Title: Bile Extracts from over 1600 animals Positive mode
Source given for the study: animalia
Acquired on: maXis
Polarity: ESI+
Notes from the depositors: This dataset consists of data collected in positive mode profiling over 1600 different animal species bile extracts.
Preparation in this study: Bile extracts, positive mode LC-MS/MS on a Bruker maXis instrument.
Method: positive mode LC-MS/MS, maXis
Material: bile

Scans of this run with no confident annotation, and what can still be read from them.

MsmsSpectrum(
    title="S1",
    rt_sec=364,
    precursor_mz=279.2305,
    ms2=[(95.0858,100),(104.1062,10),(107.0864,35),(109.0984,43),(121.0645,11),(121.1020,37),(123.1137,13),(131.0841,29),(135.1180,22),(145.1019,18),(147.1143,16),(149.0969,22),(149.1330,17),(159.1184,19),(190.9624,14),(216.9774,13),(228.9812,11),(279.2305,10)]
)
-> Composition C18H31O2+; not identified further. A better scan would help confirm this.

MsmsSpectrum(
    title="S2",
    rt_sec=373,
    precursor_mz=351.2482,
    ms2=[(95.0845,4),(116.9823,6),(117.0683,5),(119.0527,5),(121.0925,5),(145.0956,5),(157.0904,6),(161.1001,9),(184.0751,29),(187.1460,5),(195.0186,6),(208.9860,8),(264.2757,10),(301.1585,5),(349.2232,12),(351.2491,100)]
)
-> Low-mass fragments fit 145.0956 C6H13N2O2+, 95.0845 C7H11+. No formula scored well. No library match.

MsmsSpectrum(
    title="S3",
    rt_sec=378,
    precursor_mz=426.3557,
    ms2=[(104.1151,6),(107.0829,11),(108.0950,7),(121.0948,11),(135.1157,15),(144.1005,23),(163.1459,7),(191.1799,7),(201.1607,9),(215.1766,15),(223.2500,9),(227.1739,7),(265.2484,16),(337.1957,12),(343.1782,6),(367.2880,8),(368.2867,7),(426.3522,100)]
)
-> Low-mass fragments fit 135.1157 C10H15+. No formula scored well. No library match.

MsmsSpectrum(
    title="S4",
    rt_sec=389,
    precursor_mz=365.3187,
    ms2=[(105.0670,17),(107.0854,30,"C8H11+"),(121.1023,20),(145.1007,21,"C11H13+"),(147.1156,37,"C11H15+"),(149.1339,24),(159.1172,28,"C12H15+"),(161.1345,26),(173.1309,25,"C13H17+"),(185.1320,17,"C14H17+"),(199.1495,21),(201.1623,24,"C15H21+"),(239.1784,21,"C18H23+"),(241.1934,25,"C18H25+"),(253.1952,27,"C19H25+"),(254.2030,72,"C19H26+•"),(255.2104,100,"C19H27+"),(365.3161,64,"C27H41+ (precursor)")]
)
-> Ion formula probably C27H41+. Possibly formed in the source.

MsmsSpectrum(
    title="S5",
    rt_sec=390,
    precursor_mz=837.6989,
    ms2=[(201.1621,6,"C15H21+"),(203.1754,4),(213.1619,4,"C16H21+"),(215.1767,5),(231.1708,5),(241.1940,6,"C18H25+"),(253.1908,6),(254.1993,6),(255.2089,27,"C19H27+"),(256.2111,4),(257.2231,4),(283.2426,5,"C21H31+"),(365.3187,100,"C27H41+"),(366.3211,31),(383.3301,69,"C27H43O+"),(384.3313,20),(385.3342,4),(429.2998,8,"C27H41O4+")]
)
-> Ion formula probably C54H93O6+. Another ion of the same compound would help confirm this.

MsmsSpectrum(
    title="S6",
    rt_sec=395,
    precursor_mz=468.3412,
    ms2=[(109.0942,11),(146.0990,9),(155.0091,11,"C3H8O5P+"),(159.1211,8),(173.0705,11),(201.1647,13),(213.1596,14),(227.1800,9,"C17H23+"),(253.1915,11,"C12H30O3P+"),(255.2165,8),(281.2257,15),(294.3131,100,"C20H40N+"),(295.3136,22),(307.2178,10),(312.3242,23,"C20H42NO+"),(363.3026,24,"C20H44O3P+"),(364.2961,12,"C19H43NO3P+"),(381.3095,16,"C20H46O4P+ (loss of C3H5NO2)")]
)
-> Tentatively the lipid LPE O-18:0 (C23H50NO6P, [M+H]+). A better scan would help confirm this.

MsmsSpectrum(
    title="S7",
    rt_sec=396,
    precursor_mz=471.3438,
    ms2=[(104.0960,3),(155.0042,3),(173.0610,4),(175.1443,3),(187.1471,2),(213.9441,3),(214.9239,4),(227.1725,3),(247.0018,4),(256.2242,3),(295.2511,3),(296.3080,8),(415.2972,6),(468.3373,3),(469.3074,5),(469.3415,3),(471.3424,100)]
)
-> Ion formula probably C30H47O4+. A better scan would help confirm this.

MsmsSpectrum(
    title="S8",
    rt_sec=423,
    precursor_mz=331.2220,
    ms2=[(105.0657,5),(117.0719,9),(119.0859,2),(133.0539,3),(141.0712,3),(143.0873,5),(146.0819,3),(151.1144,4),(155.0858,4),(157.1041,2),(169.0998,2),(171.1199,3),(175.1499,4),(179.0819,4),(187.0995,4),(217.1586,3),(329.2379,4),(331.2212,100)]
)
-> Ion formula probably C19H32NaO3+. Another ion of the same compound would help confirm this.

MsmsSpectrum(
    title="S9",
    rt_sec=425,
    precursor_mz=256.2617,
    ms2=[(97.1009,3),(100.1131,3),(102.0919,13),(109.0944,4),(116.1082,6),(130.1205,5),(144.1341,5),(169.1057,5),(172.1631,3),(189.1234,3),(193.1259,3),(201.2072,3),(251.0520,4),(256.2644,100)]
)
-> Ion formula probably C16H34NO+.

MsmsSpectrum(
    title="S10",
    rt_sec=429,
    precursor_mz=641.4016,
    ms2=[(163.0006,6,"C6H4NaO4+"),(181.0094,5,"C6H6NaO5+"),(199.0211,100,"C6H8NaO6+"),(200.0240,10),(217.0310,7,"C6H10NaO7+"),(331.2276,7,"C21H31O3+"),(465.3687,8,"C30H50NaO2+"),(641.4047,36,"C36H58NaO8+ (precursor)")]
)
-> Ion formula probably C36H58NaO8+.

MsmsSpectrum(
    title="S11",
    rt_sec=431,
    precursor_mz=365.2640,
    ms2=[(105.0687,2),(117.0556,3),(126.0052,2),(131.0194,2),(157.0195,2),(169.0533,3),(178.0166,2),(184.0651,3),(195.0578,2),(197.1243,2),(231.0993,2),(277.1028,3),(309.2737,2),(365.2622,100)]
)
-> Ion formula probably C20H38NaO4+. Another ion of the same compound would help confirm this.

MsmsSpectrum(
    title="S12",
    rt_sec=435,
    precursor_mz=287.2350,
    ms2=[(105.0676,100),(106.0717,16),(117.0692,29,"C9H9+"),(128.0619,19,"C10H8+•"),(129.0686,35,"C10H9+"),(131.0849,84,"C10H11+"),(133.1012,15,"C10H13+"),(143.0848,28,"C11H11+"),(145.0997,42,"C11H13+"),(147.1110,15),(157.0999,28,"C12H13+"),(161.0965,18,"C11H13O+"),(171.1134,26),(185.1307,14,"C14H17+"),(199.1476,15,"C15H19+ (loss of C5H12O)"),(243.2116,22),(269.2253,27,"C20H29+ (loss of H2O)"),(287.2382,41,"C20H31O+ (precursor)")]
)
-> Composition C20H31O+; not identified further.

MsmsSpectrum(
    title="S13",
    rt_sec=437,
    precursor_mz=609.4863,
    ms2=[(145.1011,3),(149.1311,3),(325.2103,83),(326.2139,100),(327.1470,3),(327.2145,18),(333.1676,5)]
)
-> Ion formula probably C40H65O4+. A better scan would help confirm this. Some main peaks are unassigned, so the spectrum may be mixed.

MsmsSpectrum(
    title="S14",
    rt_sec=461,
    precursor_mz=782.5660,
    ms2=[(146.9814,71,"C2H5NaO4P+"),(164.9915,4),(184.0731,100),(185.0749,5),(575.4972,8),(577.5190,8),(578.5239,5),(597.4887,10,"C39H65O4+"),(598.4828,5),(599.4985,17),(600.4982,5),(601.5151,4),(721.4683,5),(722.4730,4),(723.4990,9),(724.4847,4),(780.5519,7),(782.5656,9,"C42H82NNaO8P+ (precursor)")]
)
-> Ion formula probably C42H82NNaO8P+. Class: Glycerophospholipids.

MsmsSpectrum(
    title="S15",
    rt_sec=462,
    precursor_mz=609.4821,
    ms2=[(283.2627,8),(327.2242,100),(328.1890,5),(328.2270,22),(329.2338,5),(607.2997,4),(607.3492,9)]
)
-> Ranked ion formulas (unconfirmed): C35H65N2O6+ 0.17. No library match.

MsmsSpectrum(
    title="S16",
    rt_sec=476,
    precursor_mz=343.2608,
    ms2=[(105.0698,49,"C8H9+"),(107.0863,42),(119.0852,41,"C9H11+"),(131.0852,91,"C10H11+"),(133.1008,74,"C10H13+"),(143.0857,36,"C11H11+"),(145.0996,100,"C11H13+"),(147.1156,55,"C11H15+"),(159.1142,53),(161.1324,46,"C12H17+"),(171.1169,39,"C13H15+"),(173.1313,63,"C13H17+"),(175.1491,37),(185.1337,44),(187.1467,53,"C14H19+"),(201.1611,48),(311.2329,39),(343.2630,51,"C23H35O2+ (precursor)")]
)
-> Tentatively the lipid FA 22:6 methyl ester (C23H34O2, [M+H]+).

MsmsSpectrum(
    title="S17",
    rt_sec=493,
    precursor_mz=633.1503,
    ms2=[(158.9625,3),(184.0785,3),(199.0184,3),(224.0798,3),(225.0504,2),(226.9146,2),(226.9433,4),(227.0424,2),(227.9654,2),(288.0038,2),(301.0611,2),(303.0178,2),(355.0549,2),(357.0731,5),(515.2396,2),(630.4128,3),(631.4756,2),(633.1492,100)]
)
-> Likely siloxane background ion. A better scan would help confirm this.

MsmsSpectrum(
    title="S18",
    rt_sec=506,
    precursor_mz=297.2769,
    ms2=[(95.0845,53,"C7H11+"),(97.0647,38,"C6H9O+"),(97.0988,26),(107.0856,88,"C8H11+"),(109.1013,49,"C8H13+"),(111.0787,27),(111.1178,24),(121.0992,100),(123.1154,21,"C9H15+"),(135.1165,87,"C10H15+"),(136.1199,18),(149.1314,68,"C11H17+"),(163.1480,28,"C12H19+"),(177.1633,31),(191.1761,25),(205.1976,18),(247.2389,35),(265.2543,36)]
)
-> Composition C19H37O2+; not identified further. Class: Fatty Acyls.

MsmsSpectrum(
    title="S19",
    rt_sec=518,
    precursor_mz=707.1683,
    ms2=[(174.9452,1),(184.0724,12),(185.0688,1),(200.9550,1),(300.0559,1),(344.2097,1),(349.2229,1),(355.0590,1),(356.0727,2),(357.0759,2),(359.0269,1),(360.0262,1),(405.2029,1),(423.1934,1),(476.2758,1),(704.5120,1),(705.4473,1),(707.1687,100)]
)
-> Likely siloxane background ion. A better scan would help confirm this.

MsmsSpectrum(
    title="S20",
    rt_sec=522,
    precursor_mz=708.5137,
    ms2=[(107.0519,6),(164.0027,6),(184.0691,34),(200.9465,8),(216.9236,8),(244.9817,9),(279.1325,10,"C17H20NaO2+"),(349.1819,8),(436.2940,13,"C27H41NaO3+•"),(454.2922,100),(455.2960,22),(456.3055,8,"C26H43NNaO4+"),(509.3817,6),(571.3725,6),(633.4930,6),(706.4553,7),(706.5897,6),(708.5176,59,"C42H71NNaO6+ (precursor)")]
)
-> [M+Na]+ of C42H71NO6; a weak lead is CCCCCCC=CCCCCCCCC(=O)OC1CCC2(C)C(CCC3C2CC(O)C2(C)C(C(C)CCC(=O)NCC(=O)O)CCC32)C1 or something close to it. Class: Steroids and steroid derivatives. A better scan would help confirm this.
Possible structures for C42H71NO6 [M+Na]+ (probability): 0.64 CCCCCCC=CCCCCCCCC(=O)OC1CCC2(C)C(CCC3C2CC(O)C2(C)C(C(C)CCC(=O)NCC(=O)O)CCC32)C1; 0.03 CCCCCCC=CCCCCCCCC(=O)OC1CC2C(CCC3CC(O)CCC32C)C2CCC(C(C)CCC(=O)NCC(=O)O)C12C (in silico); 0.33 other

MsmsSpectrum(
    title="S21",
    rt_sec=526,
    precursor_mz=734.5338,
    ms2=[(184.0728,74,"C5H15NO4P+"),(185.0742,5),(436.2765,5),(454.2902,100,"C21H45NO7P+"),(455.2932,27),(456.3004,4),(734.5311,77,"C39H77NO9P+ (precursor)")]
)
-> Tentatively the lipid PS O-33:1 (C39H76NO9P, [M+H]+). A better scan would help confirm this.

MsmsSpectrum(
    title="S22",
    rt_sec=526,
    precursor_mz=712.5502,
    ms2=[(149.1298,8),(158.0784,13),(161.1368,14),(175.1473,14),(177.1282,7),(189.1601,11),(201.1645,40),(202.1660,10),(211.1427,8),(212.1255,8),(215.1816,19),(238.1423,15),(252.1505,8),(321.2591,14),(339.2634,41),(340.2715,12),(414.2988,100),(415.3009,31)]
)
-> Ion formula probably C44H74NO6+. A better scan would help confirm this.

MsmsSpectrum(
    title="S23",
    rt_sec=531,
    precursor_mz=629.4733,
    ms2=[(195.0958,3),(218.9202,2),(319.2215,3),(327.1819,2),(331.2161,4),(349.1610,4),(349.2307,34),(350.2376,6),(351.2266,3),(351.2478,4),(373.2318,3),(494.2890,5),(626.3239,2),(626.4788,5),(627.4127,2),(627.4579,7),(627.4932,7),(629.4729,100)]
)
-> Ion formula probably C37H66NaO6+. Another ion of the same compound would help confirm this.

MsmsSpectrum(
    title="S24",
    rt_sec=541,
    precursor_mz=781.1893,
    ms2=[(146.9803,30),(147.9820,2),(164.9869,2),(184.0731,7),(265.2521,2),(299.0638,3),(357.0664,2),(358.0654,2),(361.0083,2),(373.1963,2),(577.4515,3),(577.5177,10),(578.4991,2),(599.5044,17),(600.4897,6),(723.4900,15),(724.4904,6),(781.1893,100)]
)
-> Likely siloxane background ion. A better scan would help confirm this.

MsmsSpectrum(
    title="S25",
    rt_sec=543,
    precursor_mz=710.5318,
    ms2=[(158.0770,14,"C5H13NNaO3+"),(161.1299,15),(175.1490,15),(177.1279,14,"C12H17O+"),(201.1624,44,"C15H21+"),(215.1619,12,"C12H23O3+"),(215.1803,18),(216.9178,12),(250.1422,18,"C14H20NO3+"),(279.1334,11,"C17H20NaO2+"),(321.2617,23,"C17H37O5+"),(332.2254,12),(339.2685,45,"C24H35O+"),(373.2141,23),(414.2919,100),(454.2904,70,"C26H41NNaO4+"),(455.3033,21),(710.5283,68,"C42H73NNaO6+ (precursor)")]
)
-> Likely formula C42H73NO6 ([M+Na]+, ion C42H73NNaO6+). Class: Steroids and steroid derivatives. A better scan would help confirm this.
Possible structures for C42H73NO6 [M+Na]+ (probability): 0.29 CCCCCCCCCCCCCCCC(=O)OC1CCC2(C)C(CCC3C2CC(O)C2(C)C(C(C)CCC(=O)NCC(=O)O)CCC32)C1; 0.08 CCCCCCCCCCCCCCCC(=O)OC1CCC2(C)C(C1)CC(O)C1C2CCC2(C)C(C(C)CCC(=O)NCC(=O)O)CCC12 (in silico); 0.03 CCCCCCCCCCCCCCCC(=O)OC1CC2CC(O)CCC2(C)C2CCC3(C)C(C(C)CCC(=O)NCC(=O)O)CCC3C12 (in silico); 0.60 other
